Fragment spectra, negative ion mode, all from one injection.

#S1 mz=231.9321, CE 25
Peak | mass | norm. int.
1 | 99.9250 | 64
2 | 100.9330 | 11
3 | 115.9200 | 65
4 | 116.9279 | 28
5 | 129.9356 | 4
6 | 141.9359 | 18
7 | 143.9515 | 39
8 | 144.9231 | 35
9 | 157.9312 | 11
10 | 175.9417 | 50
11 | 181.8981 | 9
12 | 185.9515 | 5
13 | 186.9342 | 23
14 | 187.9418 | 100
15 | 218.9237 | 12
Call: Reads as inorganic or metal-containing ion. Retention 17.5 min.

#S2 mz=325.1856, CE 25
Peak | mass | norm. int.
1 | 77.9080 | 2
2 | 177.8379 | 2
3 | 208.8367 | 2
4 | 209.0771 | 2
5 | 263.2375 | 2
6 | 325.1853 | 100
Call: Best ion formula, uncertain: C18H29O3S-. A better scan would help confirm this. Retention 17.5 min.

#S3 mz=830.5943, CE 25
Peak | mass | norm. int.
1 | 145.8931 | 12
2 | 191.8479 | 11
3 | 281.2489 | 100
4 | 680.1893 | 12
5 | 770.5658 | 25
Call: Probably PC 36:2, C44H84NO8P, as [M+HCOO]-. Retention 17.5 min.
Annotated peaks: 281.2489: C18H33O2-

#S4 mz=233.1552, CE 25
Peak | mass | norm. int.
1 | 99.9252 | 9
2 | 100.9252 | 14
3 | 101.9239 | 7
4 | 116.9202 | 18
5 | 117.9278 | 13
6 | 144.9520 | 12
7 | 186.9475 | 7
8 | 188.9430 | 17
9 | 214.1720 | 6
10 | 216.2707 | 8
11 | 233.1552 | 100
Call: Reads as inorganic or metal-containing ion. A better scan would help confirm this. The spectrum may be mixed. Retention 17.5 min.

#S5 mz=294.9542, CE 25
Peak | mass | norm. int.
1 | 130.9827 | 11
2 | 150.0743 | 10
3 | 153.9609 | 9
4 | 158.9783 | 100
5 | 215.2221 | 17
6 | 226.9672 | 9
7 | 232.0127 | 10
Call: Reads as inorganic or metal-containing ion. A better scan would help confirm this. Retention 17.6 min.

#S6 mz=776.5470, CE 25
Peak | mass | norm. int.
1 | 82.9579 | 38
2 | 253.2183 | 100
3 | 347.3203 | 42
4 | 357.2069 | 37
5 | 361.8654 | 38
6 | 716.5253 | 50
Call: Probably PE 34:1, C39H76NO8P, as [M+CH3COO]-. Retention 17.6 min.
Annotated peaks: 253.2183: C16H29O2- | 347.3203: C23H41NO-• | 357.2069: C15H34O7P- | 716.5253: C39H75NO8P- (loss of C2H4O2)

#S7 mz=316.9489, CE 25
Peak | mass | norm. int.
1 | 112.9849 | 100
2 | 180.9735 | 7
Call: Reads as inorganic or metal-containing ion. Retention 17.6 min.

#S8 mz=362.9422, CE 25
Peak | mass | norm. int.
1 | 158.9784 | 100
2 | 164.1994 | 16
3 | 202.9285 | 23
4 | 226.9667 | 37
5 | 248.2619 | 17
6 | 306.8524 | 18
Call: Reads as inorganic or metal-containing ion. Retention 17.6 min.

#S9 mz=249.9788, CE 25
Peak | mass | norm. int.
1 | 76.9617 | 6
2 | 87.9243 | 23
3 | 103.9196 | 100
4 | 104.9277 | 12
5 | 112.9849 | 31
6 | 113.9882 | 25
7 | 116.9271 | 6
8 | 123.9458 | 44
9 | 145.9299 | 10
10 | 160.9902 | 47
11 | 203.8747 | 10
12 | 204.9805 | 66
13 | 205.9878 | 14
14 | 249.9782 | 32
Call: Reads as inorganic or metal-containing ion. Retention 17.6 min.

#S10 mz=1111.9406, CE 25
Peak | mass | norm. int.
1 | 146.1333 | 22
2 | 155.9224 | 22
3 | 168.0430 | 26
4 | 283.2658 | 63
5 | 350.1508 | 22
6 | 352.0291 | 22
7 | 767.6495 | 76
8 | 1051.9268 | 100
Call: Best ion formula, uncertain: C65H128N2O9P-. Retention 17.6 min.

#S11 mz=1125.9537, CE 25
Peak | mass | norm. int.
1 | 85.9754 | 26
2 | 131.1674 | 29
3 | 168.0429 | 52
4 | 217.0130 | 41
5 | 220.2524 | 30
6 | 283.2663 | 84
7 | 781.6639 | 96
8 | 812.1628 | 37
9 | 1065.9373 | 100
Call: Likely formula C65H129N2O7P ([M+HCOO]-, ion C66H130N2O9P-). Retention 17.6 min.
Annotated peaks: 168.0429: C4H11NO4P- | 217.0130: C4H10O8P- | 781.6639: C46H90N2O5P- | 1065.9373: C64H126N2O7P- (loss of C2H4O2)
Candidates for C65H129N2O7P [M+HCOO]-, with the chance of each: CCCCCCCCCCCCCC=CC(OC(=O)CCCCCCCCCCCCCCCCC)C(COP(=O)([O-])OCC[N+](C)(C)C)NC(=O)CCCCCCCCCCCCCCCCCCCCCCC: 0.16 | CCCCCCCCCCCC=CC(OC(=O)CCCCCCCCCCCCCCCCC)C(COP(=O)([O-])OCC[N+](C)(C)C)NC(=O)CCCCCCCCCCCCCCCCCCCCCCCCC: 0.07 | something else: 0.77

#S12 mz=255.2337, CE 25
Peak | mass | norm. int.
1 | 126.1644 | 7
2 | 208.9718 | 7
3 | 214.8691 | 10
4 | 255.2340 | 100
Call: Best ion formula, uncertain: C16H31O2-. May be an in-source fragment. Retention 17.6 min.

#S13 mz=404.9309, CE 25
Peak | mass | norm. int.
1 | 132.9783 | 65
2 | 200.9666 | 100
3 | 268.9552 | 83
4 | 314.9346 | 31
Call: Reads as inorganic or metal-containing ion. Retention 17.6 min.

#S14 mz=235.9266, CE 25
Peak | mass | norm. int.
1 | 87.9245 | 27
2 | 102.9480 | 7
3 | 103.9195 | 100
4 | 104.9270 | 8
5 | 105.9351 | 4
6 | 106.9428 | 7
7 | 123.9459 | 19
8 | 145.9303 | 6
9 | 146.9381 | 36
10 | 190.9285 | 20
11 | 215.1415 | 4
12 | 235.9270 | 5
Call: Reads as inorganic or metal-containing ion. Retention 17.6 min.

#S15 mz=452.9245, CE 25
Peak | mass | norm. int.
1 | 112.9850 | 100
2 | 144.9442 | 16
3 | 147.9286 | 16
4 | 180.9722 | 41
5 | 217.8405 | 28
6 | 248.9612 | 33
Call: Reads as inorganic or metal-containing ion. Retention 17.6 min.

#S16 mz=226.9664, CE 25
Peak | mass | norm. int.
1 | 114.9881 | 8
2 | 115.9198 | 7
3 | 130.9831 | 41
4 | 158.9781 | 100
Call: Reads as inorganic or metal-containing ion. Retention 17.6 min.

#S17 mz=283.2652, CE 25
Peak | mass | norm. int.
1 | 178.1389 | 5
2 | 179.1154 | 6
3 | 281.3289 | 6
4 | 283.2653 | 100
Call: Best ion formula, uncertain: C18H35O2-. Retention 17.6 min.

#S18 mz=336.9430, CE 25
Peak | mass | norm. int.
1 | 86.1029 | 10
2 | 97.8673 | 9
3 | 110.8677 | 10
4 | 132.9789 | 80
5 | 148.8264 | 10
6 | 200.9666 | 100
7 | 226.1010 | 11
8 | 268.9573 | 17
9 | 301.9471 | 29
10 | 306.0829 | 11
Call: Reads as inorganic or metal-containing ion. Retention 17.6 min.

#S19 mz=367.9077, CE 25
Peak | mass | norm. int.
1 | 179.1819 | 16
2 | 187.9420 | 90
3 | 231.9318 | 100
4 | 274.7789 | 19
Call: Reads as inorganic or metal-containing ion. Retention 17.6 min.

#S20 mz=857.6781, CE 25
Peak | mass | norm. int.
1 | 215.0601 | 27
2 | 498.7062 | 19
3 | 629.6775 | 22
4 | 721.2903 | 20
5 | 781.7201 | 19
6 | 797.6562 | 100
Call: Best ion formula, uncertain: C48H94N2O8P-. Retention 17.6 min.
Annotated peaks: 215.0601: C8H12N2O3P- | 797.6562: C46H90N2O6P- (loss of C2H4O2)

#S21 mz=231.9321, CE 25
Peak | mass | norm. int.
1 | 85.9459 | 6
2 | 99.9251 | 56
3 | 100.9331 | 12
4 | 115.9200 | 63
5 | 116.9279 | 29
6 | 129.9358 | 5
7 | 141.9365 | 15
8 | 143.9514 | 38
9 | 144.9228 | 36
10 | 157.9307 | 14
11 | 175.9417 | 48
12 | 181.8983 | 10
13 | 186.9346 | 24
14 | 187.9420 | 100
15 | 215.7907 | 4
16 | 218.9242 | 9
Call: Reads as inorganic or metal-containing ion. Retention 17.6 min.

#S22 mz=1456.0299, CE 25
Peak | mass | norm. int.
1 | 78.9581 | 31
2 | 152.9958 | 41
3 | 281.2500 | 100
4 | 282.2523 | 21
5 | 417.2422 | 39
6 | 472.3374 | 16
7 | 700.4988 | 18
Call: Likely formula C81H150O17P2 ([M-H]-, ion C81H149O17P2-). A better scan would help confirm this. Retention 17.6 min.
Annotated peaks: 152.9958: C3H6O5P- | 281.2500: C18H33O2- | 417.2422: C21H38O6P- | 472.3374: C33H44O2-•

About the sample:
Organism or sample type: Homo sapiens
Mass spectrometer: ABI Sciex 6600 TripleTOF
Material: Cultured cells
Genotype: wild type
Strain: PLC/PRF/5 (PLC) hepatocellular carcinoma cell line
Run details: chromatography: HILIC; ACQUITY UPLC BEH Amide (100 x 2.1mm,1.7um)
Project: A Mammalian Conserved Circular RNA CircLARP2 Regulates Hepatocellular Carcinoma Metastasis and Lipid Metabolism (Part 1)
